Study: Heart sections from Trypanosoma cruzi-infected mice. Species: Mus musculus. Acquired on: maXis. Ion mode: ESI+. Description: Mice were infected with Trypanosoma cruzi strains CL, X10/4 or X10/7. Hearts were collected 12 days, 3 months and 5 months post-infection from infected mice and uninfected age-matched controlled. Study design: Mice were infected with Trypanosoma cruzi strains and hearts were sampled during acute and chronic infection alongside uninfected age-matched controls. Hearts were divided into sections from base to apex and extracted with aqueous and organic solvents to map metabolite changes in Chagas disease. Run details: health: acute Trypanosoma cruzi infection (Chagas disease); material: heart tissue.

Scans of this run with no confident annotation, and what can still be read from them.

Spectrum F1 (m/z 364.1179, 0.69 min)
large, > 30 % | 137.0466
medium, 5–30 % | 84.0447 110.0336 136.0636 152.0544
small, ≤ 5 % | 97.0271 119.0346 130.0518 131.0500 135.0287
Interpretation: Formula candidates: C13H22N3O7S+ (87% of fragment height).

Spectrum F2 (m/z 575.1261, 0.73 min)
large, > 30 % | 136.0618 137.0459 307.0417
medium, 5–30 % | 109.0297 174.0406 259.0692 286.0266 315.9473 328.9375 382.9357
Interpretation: Not annotated.

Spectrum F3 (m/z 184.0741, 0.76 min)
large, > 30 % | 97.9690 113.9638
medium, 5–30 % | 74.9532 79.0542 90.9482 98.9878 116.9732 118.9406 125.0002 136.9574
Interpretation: Tentative composition C5H15NO4P+. This scan alone may not settle the call. Much of the strong signal is not assigned to this ion.

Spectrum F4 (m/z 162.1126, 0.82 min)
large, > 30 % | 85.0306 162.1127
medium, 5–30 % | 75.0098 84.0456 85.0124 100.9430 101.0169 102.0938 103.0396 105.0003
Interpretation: The ion is C7H16NO3+.

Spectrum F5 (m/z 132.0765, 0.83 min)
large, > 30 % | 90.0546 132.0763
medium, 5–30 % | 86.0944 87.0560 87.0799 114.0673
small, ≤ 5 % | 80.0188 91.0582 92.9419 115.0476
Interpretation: [M+H]+ of C4H9N3O2, probably Creatine, CN(CC(=O)O)C(=N)N. Class: Carboxylic acids and derivatives. Estimated probability 0.85.
Peaks: 87.0560 C3H7N2O+ (loss of CH3NO); 90.0546 C3H8NO2+ (loss of CH2N2); 114.0673 C4H8N3O+ (loss of H2O); 132.0763 C4H10N3O2+ precursor
Candidates for C4H9N3O2 [M+H]+, with the chance of each: Creatine, CN(CC(=O)O)C(=N)N 0.85; something else 0.15

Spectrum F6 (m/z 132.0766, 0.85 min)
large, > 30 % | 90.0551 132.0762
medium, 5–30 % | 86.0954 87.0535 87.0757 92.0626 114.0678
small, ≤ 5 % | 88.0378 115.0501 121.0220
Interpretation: [M+H]+ of C4H9N3O2, probably Creatine, CN(CC(=O)O)C(=N)N. Class: Carboxylic acids and derivatives. Estimated probability 0.82.
Peaks: 87.0535 C3H7N2O+ (loss of CH3NO); 88.0378 C3H6NO2+ (loss of CH4N2); 90.0551 C3H8NO2+ (loss of CH2N2); 114.0678 C4H8N3O+ (loss of H2O); 115.0501 C4H7N2O2+ (loss of NH3); 132.0762 C4H10N3O2+ precursor
Candidates for C4H9N3O2 [M+H]+, with the chance of each: Creatine, CN(CC(=O)O)C(=N)N 0.82; something else 0.18

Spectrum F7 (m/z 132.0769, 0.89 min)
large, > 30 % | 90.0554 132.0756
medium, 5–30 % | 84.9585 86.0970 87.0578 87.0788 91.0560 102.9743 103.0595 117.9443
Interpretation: [M+H]+ of C4H9N3O2; best candidate, uncertain: Creatine, CN(CC(=O)O)C(=N)N.

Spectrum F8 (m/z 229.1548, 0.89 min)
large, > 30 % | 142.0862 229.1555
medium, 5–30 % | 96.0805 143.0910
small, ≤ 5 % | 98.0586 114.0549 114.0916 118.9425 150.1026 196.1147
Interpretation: [M]+ of C11H21N2O3; best candidate, uncertain: Tmap, CC(C(=O)N1CCCC1C(=O)[O-])[N+](C)(C)C. Estimated probability 0.65.
Peaks: 96.0805 C6H10N+ (loss of C5H11NO3); 114.0549 C5H8NO2+ (loss of C6H13NO); 114.0916 C6H12NO+ (loss of C5H9NO2); 142.0862 C7H12NO2+ (loss of C4H9NO); 229.1555 C11H21N2O3+ precursor
Candidates, with the chance of each: Tmap, CC(C(=O)N1CCCC1C(=O)[O-])[N+](C)(C)C as [M]+ 0.65; C[N+](C)(C)CCC(=O)N1CCCC1C(=O)O as [M]+ (in silico) 0.03; something else 0.32

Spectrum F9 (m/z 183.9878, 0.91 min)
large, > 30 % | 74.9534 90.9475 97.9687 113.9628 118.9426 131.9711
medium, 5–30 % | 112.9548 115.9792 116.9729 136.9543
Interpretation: Likely inorganic or metal-containing ion. This scan alone may not settle the call. Estimated probability 0.78.

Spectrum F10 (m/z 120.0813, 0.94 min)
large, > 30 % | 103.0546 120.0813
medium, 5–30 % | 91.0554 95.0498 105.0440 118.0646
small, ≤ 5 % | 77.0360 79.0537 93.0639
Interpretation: The ion is C8H10N+. This scan alone may not settle the call. Estimated probability 0.97.
Peaks: 91.0554 C7H7+ (loss of CH3N); 103.0546 C8H7+ (loss of NH3); 120.0813 C8H10N+ precursor

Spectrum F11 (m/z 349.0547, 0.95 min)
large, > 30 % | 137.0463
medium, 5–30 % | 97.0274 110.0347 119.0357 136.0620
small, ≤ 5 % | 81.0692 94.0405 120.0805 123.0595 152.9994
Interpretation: [M+H]+ of C10H13N4O8P; best candidate, uncertain: Inosine-5'-monophosphate, O=c1nc[nH]c2c1ncn2C1OC(COP(=O)(O)O)C(O)C1O. Class: Purine nucleotides. Estimated probability 0.64.
Peaks: 97.0274 C5H5O2+; 110.0347 C4H4N3O+
Candidates for C10H13N4O8P [M+H]+, with the chance of each: Inosine-5'-monophosphate, O=c1nc[nH]c2c1ncn2C1OC(COP(=O)(O)O)C(O)C1O 0.64; something else 0.36

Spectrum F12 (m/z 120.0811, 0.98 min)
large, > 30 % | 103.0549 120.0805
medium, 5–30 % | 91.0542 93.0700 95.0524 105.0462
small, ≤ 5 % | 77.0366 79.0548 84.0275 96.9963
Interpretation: The ion is C8H10N+. This scan alone may not settle the call. Estimated probability 0.98.
Peaks: 91.0542 C7H7+ (loss of CH3N); 93.0700 C7H9+ (loss of HCN); 103.0549 C8H7+ (loss of NH3); 120.0805 C8H10N+ precursor

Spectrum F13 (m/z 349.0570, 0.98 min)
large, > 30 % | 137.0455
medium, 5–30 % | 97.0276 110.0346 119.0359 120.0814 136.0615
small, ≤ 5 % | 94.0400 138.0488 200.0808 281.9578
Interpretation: [M+H]+ of C10H13N4O8P; best candidate, uncertain: Inosine-5'-monophosphate, O=c1nc[nH]c2c1ncn2C1OC(COP(=O)(O)O)C(O)C1O. Class: Purine nucleotides. Estimated probability 0.63.
Peaks: 97.0276 C5H5O2+; 110.0346 C4H4N3O+; 120.0814 C8H10N+; 136.0615 C4H10NO4+
Candidates for C10H13N4O8P [M+H]+, with the chance of each: Inosine-5'-monophosphate, O=c1nc[nH]c2c1ncn2C1OC(COP(=O)(O)O)C(O)C1O 0.63; something else 0.37

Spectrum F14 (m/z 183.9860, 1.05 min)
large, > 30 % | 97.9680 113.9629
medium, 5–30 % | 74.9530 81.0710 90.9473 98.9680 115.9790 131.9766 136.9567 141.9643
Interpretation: Likely inorganic or metal-containing ion. Estimated probability 0.80.

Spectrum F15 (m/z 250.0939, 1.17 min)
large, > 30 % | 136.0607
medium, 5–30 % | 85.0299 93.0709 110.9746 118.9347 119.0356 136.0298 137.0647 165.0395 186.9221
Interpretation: Likely formula C10H11N5O3 ([M+H]+, ion C10H12N5O3+). This scan alone may not settle the call. Estimated probability 0.77.
Peaks: 85.0299 C4H5O2+ (loss of C6H7N5O); 93.0709 C7H9+ (loss of C3H3N5O3); 119.0356 C5H3N4+ (loss of C5H9NO3); 136.0607 C5H6N5+ (loss of C5H6O3); 165.0395 C6H5N4O2+ (loss of C4H7NO)

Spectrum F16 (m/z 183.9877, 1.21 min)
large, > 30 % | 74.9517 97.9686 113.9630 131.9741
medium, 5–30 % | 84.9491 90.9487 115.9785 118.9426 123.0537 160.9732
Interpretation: Likely inorganic or metal-containing ion. Estimated probability 0.80.

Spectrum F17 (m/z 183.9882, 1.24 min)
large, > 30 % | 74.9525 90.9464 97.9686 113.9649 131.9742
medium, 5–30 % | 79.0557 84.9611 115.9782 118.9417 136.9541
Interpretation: Likely inorganic or metal-containing ion. Estimated probability 0.80.

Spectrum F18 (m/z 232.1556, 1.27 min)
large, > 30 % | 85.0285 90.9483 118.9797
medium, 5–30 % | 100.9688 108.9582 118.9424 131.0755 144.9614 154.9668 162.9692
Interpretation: Tentative composition C11H22NO4+. This scan alone may not settle the call. Much of the strong signal is not assigned to this ion.

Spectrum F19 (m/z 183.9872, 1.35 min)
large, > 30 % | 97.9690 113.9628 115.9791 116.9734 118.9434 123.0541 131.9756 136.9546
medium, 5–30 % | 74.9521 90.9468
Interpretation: Likely inorganic or metal-containing ion. This scan alone may not settle the call. Estimated probability 0.78.

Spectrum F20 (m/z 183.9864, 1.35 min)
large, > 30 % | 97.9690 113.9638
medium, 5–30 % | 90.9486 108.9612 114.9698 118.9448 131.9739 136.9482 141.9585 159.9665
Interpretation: Likely inorganic or metal-containing ion. This scan alone may not settle the call. Estimated probability 0.78.

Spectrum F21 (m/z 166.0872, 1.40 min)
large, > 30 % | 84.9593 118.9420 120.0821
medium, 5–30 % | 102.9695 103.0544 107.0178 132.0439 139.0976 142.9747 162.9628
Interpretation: Likely formula C9H11NO2 ([M+H]+, ion C9H12NO2+). Much of the strong signal is not assigned to this ion.

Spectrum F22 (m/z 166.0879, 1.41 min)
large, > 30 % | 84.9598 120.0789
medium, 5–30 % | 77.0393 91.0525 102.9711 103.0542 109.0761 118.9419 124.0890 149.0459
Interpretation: Tentative composition C9H12NO2+. This scan alone may not settle the call. Much of the strong signal is not assigned to this ion.

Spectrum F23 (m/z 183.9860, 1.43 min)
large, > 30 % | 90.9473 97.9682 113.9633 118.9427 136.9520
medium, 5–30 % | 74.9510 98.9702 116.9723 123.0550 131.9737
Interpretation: Likely inorganic or metal-containing ion. This scan alone may not settle the call. Estimated probability 0.78.

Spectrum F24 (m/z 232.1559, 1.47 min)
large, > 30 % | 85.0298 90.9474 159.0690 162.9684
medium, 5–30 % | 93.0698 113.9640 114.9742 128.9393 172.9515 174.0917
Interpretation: Tentative composition C11H22NO4+. This scan alone may not settle the call. Much of the strong signal is not assigned to this ion.

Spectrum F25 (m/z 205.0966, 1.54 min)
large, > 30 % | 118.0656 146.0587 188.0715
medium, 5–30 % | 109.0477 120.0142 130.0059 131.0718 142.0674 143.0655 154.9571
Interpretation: Likely formula C11H12N2O2 ([M+H]+, ion C11H13N2O2+). Estimated probability 0.75.
Peaks: 118.0656 C8H8N+ (loss of C3H5NO2); 146.0587 C9H8NO+ (loss of C2H5NO); 188.0715 C11H10NO2+ (loss of NH3)
Candidates for C11H12N2O2 [M+H]+, with the chance of each: Tryptophan, NC(Cc1c[nH]c2ccccc12)C(=O)O 0.18; something else 0.82

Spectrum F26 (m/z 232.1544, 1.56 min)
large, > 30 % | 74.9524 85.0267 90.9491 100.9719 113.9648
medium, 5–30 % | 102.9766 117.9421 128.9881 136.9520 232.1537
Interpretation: Tentative composition C11H22NO4+. Much of the strong signal is not assigned to this ion.

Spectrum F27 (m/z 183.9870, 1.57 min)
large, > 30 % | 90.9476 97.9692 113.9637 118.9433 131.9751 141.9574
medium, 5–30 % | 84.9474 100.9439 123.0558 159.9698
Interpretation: Likely inorganic or metal-containing ion. Estimated probability 0.80.

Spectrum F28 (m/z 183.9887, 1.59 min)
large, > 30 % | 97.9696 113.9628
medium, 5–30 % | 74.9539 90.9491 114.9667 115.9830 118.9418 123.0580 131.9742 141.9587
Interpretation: Likely inorganic or metal-containing ion. This scan alone may not settle the call. Estimated probability 0.78.

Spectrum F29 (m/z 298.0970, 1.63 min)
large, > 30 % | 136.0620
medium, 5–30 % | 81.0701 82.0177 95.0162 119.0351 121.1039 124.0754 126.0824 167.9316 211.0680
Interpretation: Likely formula C11H15N5O3S ([M+H]+, ion C11H16N5O3S+). Estimated probability 0.84.
Peaks: 81.0701 C6H9+; 95.0162 C2H7O2S+; 119.0351 C5H3N4+ (loss of C6H13NO3S); 124.0754 C7H10NO+ (loss of C4H6N4O2S); 136.0620 C5H6N5+ (loss of C6H10O3S)
Candidates for C11H15N5O3S [M+H]+, with the chance of each: 5'-methylthioadenosine, CSCC1OC(n2cnc3c(N)ncnc32)C(O)C1O 0.10; CSC1C(O)C(CO)OC1n1cnc2c(N)ncnc21 0.06; something else 0.84

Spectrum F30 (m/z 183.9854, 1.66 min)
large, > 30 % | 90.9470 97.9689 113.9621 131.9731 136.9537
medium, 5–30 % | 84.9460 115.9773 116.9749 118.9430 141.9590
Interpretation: Likely inorganic or metal-containing ion. Estimated probability 0.80.

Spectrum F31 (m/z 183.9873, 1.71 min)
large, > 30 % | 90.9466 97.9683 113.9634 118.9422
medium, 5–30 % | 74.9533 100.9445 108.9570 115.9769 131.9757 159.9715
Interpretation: Likely inorganic or metal-containing ion. Estimated probability 0.80.

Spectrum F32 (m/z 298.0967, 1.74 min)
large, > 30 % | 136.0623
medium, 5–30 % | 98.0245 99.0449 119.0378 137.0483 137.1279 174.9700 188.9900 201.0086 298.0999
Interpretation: Likely formula C11H15N5O3S ([M+H]+, ion C11H16N5O3S+). Estimated probability 0.84.
Peaks: 98.0245 C4H4NO2+; 99.0449 C5H7O2+ (loss of C6H9N5OS); 136.0623 C5H6N5+ (loss of C6H10O3S); 201.0086 C5H5N4O3S+ (loss of C6H11N); 298.0999 C11H16N5O3S+ precursor
Candidates for C11H15N5O3S [M+H]+, with the chance of each: 5'-methylthioadenosine, CSCC1OC(n2cnc3c(N)ncnc32)C(O)C1O 0.10; CSC1C(O)C(CO)OC1n1cnc2c(N)ncnc21 0.07; CC1(n2cnc3c(N)ncnc32)OC(CO)C(O)C1S 0.04; something else 0.79

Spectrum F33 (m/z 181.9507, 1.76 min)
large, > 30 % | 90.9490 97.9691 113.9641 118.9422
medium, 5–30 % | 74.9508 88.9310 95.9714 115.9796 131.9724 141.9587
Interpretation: Likely inorganic or metal-containing ion. This scan alone may not settle the call. Estimated probability 0.76.

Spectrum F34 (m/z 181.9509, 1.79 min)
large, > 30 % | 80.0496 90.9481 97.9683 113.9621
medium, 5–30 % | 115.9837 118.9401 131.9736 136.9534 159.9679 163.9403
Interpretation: Likely inorganic or metal-containing ion. This scan alone may not settle the call. Estimated probability 0.78.
